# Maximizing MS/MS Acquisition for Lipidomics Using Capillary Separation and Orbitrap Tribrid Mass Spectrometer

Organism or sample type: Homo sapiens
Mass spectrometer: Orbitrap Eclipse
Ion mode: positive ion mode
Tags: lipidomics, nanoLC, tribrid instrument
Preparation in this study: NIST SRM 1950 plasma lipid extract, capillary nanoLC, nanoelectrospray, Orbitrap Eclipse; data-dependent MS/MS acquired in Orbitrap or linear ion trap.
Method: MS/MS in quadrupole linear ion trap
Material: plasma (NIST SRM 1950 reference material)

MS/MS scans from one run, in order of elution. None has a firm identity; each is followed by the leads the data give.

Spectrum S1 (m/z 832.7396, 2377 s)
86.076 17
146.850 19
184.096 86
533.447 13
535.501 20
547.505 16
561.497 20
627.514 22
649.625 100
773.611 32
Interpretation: Ion formula probably C52H98NO6+.

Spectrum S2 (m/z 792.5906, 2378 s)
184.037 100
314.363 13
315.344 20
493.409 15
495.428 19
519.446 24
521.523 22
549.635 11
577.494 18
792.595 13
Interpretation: A weak lead: PC O-38:6, C46H82NO7P, [M+H]+.
Peak assignments: 792.595: precursor | 577.494: C33H70O5P+ | 184.037: C4H11NO5P+

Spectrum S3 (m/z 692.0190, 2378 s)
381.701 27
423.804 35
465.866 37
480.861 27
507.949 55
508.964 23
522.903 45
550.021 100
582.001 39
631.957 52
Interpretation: Reads as inorganic or metal-containing ion.

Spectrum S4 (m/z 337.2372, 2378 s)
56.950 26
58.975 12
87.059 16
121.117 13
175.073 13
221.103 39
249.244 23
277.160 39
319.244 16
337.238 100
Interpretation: Ion formula probably C20H33O4+. Some main peaks are unassigned, so the spectrum may be mixed.

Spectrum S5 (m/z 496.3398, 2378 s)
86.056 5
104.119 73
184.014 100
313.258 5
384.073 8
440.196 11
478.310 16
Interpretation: Ion formula probably C24H51NO7P+.

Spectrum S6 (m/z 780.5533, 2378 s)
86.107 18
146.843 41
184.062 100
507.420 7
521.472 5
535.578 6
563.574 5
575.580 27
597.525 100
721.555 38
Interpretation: Ion C42H80NNaO8P+, likely [M+Na]+ of C42H80NO8P; structure open. Likely class: Glycerophospholipids. A better scan would help confirm this.
Peak assignments: 563.574: C38H75O2+ | 535.578: C37H75O+

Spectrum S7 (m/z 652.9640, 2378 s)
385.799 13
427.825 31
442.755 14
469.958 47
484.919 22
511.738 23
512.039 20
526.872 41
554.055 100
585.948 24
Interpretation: Reads as inorganic or metal-containing ion.

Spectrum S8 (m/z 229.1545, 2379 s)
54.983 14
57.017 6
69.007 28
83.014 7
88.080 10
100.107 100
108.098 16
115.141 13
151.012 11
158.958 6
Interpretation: Ion formula probably C11H21N2O3+. A better scan would help confirm this. Some main peaks are unassigned, so the spectrum may be mixed.

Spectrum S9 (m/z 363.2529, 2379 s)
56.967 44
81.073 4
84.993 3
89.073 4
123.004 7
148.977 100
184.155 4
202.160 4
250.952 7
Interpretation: Ion formula probably C22H35O4+. Some main peaks are unassigned, so the spectrum may be mixed.

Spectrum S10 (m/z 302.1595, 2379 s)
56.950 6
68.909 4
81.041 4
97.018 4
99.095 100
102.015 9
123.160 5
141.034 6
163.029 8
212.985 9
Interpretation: Ion formula C14H24NO6+; adduct and structure open. A better scan would help confirm this. Some main peaks are unassigned, so the spectrum may be mixed.

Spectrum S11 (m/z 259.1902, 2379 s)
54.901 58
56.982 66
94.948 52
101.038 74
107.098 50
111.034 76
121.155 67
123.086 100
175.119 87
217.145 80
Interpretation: Unknown.

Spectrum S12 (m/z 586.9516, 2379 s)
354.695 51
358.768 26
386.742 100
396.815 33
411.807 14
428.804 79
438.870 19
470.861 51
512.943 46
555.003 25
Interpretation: Reads as inorganic or metal-containing ion.

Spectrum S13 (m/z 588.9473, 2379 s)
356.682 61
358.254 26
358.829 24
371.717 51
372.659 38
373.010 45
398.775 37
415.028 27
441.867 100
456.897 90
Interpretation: Reads as inorganic or metal-containing ion.

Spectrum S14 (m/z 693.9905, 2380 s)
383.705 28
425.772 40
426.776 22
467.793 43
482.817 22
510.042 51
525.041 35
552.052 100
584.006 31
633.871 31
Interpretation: Reads as inorganic or metal-containing ion.

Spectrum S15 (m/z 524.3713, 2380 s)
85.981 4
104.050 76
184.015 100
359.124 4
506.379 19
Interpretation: Ion formula probably C26H55NO7P+.
Peak assignments: 184.015: C7H7NO3P+ | 104.050: C7H6N+

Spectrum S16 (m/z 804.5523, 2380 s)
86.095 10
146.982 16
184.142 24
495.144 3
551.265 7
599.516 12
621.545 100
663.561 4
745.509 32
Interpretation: A weak lead: PC O-36:5;O, C44H80NO8P, [M+Na]+.
Peak assignments: 621.545: C39H73O5+ | 146.982: C2H5NaO4P+

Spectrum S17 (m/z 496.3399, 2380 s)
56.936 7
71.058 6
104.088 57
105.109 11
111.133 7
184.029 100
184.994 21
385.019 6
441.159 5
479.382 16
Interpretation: Ion formula probably C24H51NO7P+. A better scan would help confirm this.

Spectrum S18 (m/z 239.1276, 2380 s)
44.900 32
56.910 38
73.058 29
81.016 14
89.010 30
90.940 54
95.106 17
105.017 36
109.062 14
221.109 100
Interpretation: No annotation.

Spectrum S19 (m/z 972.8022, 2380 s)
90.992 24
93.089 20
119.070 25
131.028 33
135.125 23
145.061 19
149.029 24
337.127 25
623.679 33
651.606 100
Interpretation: Ion formula probably C63H106NO6+.

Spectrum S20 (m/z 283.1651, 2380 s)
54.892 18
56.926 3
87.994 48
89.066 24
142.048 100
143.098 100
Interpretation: Ion formula probably C14H23N2O4+. A better scan would help confirm this. Some main peaks are unassigned, so the spectrum may be mixed.

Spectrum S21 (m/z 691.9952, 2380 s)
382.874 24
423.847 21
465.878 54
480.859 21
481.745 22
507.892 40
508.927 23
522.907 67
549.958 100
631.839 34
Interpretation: Reads as inorganic or metal-containing ion.

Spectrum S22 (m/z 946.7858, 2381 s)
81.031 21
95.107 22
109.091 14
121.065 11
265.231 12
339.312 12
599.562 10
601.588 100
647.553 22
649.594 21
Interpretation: Ion formula probably C61H104NO6+.
Peak assignments: 601.588: C41H77O2+ | 599.562: C40H73NO2+• | 121.065: C8H9O+

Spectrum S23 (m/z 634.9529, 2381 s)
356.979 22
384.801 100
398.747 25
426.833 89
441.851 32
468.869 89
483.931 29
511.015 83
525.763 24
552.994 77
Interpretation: Reads as inorganic or metal-containing ion.

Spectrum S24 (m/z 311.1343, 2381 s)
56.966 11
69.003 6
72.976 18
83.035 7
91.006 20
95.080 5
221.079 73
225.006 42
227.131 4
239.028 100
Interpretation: Reads as siloxane background ion. A better scan would help confirm this.

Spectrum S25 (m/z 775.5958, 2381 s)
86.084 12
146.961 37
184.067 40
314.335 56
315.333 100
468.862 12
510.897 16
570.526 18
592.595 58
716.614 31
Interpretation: Ion formula probably C42H84N2O8P+. Some main peaks are unassigned, so the spectrum may be mixed.

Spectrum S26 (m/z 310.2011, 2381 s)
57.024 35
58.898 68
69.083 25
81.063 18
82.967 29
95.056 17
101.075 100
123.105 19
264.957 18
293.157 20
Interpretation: Ion formula probably C17H28NO4+. Some main peaks are unassigned, so the spectrum may be mixed.

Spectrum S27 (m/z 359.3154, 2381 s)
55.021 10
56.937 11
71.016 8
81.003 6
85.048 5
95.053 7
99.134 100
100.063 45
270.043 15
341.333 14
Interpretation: Ion formula probably C21H43O4+. A better scan would help confirm this. Some main peaks are unassigned, so the spectrum may be mixed.

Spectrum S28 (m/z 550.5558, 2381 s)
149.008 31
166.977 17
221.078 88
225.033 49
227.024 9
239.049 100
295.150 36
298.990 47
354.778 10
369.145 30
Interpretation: Ion formula probably C36H72NO2+.

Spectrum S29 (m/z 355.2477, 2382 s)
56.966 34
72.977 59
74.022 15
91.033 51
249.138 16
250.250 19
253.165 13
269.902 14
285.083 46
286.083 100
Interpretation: Reads as siloxane background ion. A better scan would help confirm this.

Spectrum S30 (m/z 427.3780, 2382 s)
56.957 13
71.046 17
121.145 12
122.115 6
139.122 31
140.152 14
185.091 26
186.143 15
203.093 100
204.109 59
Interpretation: Ion formula C26H51O4+; adduct and structure open. A better scan would help confirm this. Some main peaks are unassigned, so the spectrum may be mixed.

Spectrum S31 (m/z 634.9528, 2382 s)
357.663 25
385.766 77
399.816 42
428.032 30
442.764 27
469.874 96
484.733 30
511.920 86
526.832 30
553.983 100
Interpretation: Reads as inorganic or metal-containing ion.

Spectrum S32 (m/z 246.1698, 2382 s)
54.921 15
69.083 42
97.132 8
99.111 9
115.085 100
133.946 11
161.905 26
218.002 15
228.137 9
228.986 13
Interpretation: Ion formula probably C12H24NO4+.

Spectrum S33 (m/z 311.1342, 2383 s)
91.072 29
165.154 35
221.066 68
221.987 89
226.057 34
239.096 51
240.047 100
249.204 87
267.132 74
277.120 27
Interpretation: Reads as siloxane background ion. A better scan would help confirm this.

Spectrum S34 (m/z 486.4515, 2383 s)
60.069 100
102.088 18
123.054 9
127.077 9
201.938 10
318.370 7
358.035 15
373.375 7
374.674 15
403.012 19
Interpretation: Ion formula probably C29H60NO4+. Some main peaks are unassigned, so the spectrum may be mixed.
